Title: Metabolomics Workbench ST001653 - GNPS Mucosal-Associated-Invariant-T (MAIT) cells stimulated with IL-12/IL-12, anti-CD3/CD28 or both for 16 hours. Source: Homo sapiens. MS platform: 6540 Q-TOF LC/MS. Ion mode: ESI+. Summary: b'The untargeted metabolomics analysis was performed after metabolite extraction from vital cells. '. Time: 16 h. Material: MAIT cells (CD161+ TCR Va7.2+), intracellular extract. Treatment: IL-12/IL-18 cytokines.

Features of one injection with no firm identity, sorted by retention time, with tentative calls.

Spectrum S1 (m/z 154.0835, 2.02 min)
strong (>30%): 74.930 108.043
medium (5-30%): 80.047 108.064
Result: Tentative composition C6H13NNaO2+. This scan alone may not settle the call.

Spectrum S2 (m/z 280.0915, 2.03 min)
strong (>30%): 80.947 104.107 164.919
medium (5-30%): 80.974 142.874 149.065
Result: Tentative composition C8H20NNaO6P+. Some main peaks are unassigned, so the spectrum may be mixed.

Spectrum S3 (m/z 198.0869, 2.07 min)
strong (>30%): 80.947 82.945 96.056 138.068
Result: The ion is C8H12N3O3+. This scan alone may not settle the call.

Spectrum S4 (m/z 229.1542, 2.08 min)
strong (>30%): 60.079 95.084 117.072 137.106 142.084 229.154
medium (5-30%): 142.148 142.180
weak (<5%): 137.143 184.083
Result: Tentative composition C11H21N2O3+. This scan alone may not settle the call. Some main peaks are unassigned, so the spectrum may be mixed.

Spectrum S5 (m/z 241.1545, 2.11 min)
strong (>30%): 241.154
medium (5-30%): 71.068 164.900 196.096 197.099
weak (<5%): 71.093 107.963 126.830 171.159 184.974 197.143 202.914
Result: Tentative composition C12H21N2O3+.

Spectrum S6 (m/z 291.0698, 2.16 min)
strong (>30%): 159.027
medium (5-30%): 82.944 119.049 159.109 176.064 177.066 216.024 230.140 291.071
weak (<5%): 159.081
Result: Likely Inosine, O=c1nc[nH]c2c1ncn2C1OC(CO)C(O)C1O (C10H12N4O5, [M+Na]+). This scan alone may not settle the call. (p = 0.77).
Fragment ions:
119.049 C8H7O+ (loss of C2H5N4NaO4)
159.027 C5H4N4NaO+ (loss of C5H8O4)
177.066 C9H9N2O2+ (loss of CH3N2NaO3)
291.071 precursor
Structure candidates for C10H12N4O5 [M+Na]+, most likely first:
0.77 Inosine, O=c1nc[nH]c2c1ncn2C1OC(CO)C(O)C1O
0.03 Allopurinol riboside, OCC1OC(n2ncc3c(O)ncnc32)C(O)C1O
0.20 other

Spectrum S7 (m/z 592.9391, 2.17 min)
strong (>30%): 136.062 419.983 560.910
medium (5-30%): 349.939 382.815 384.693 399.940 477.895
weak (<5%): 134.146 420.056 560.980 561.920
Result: Likely inorganic or metal-containing ion. (p = 0.65)

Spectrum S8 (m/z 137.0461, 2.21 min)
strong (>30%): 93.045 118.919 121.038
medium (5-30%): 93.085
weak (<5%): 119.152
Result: Ion C5H5N4O+, likely [M+H]+ of C5H4N4O; structure open.

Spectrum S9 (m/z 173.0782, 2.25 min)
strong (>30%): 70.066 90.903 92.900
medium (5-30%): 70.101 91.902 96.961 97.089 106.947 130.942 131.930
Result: Likely inorganic or metal-containing ion. (p = 0.80)

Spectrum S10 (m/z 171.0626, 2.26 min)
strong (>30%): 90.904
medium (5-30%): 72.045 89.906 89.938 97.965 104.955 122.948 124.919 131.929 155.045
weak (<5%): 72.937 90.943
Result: Unknown.

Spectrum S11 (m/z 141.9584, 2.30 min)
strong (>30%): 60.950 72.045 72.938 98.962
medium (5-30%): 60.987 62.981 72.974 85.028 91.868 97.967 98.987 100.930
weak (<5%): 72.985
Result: Likely inorganic or metal-containing ion. (p = 0.65)

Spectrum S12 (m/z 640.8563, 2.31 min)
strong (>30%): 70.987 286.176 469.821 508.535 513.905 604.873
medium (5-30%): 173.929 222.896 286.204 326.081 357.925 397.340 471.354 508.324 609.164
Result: Likely inorganic or metal-containing ion. (p = 0.65)

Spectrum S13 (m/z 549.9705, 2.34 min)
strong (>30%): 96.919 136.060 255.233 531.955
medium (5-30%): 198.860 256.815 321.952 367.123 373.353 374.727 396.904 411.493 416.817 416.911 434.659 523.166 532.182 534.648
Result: Likely inorganic or metal-containing ion. (p = 0.65)

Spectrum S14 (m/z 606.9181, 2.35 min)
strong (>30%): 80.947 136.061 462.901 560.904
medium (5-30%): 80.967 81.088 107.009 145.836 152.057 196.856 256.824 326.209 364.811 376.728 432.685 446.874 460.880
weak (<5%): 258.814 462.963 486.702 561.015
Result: Likely inorganic or metal-containing ion. (p = 0.65)

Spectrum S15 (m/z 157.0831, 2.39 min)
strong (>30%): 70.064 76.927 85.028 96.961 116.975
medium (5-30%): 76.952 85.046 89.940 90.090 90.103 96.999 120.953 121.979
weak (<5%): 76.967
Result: Likely inorganic or metal-containing ion. This scan alone may not settle the call. (p = 0.73)

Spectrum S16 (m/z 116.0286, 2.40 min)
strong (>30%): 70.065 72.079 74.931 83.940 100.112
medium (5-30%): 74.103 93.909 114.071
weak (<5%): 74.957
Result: Not annotated.

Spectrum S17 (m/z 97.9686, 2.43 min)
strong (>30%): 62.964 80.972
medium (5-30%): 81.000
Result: Likely inorganic or metal-containing ion. (p = 0.80)

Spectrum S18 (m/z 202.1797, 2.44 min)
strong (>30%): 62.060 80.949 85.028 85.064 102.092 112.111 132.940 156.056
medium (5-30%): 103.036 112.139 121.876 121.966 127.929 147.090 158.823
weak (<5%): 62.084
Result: Tentatively 4-Hydroxy-1-(2-hydroxyethyl)-2,2,6,6-tetramethylpiperidine, CC1(C)CC(O)CC(C)(C)N1CCO (C11H23NO2, [M+H]+). (p = 0.70).
Fragment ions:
62.060 C2H8NO+ (loss of C9H16O)
85.028 C4H5O2+ (loss of C7H19N)
85.064 C5H9O+ (loss of C6H15NO)
102.092 C5H12NO+ (loss of C6H12O)
Structure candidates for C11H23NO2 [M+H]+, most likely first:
0.70 4-Hydroxy-1-(2-hydroxyethyl)-2,2,6,6-tetramethylpiperidine, CC1(C)CC(O)CC(C)(C)N1CCO
0.30 other

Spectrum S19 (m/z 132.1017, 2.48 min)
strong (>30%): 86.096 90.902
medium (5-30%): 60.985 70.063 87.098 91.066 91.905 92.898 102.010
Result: Ion C6H14NO2+, likely [M+H]+ of C6H13NO2; structure open. Some main peaks are unassigned, so the spectrum may be mixed.
